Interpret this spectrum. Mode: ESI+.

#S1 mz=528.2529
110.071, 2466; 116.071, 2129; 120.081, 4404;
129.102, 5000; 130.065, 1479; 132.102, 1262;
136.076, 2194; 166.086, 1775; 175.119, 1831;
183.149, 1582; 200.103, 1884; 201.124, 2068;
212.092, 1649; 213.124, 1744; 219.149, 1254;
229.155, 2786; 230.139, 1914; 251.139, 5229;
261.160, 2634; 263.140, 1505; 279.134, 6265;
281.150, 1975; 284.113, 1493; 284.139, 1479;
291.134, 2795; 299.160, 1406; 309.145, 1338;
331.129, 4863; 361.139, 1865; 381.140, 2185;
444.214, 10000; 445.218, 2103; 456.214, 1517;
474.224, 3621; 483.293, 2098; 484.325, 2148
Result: Small ions: 132.102 C6H14NO2+, 130.065 C9H8N+, 116.071 C5H10NO2+, 110.071 C5H8N3+. Commonly read as 110.071 (histidine immonium), though other structures fit. Eluted at 2.8 min.

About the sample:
Mass spectrometer: Q Exactive
Preparation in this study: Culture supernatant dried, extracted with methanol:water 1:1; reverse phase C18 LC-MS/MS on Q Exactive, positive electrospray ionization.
This injection: run type: medium control; extract: methanol-water (1:1); method: C18 reverse phase, positive mode, Q Exactive
Project: Populus trees 153 microbial isolates
MassIVE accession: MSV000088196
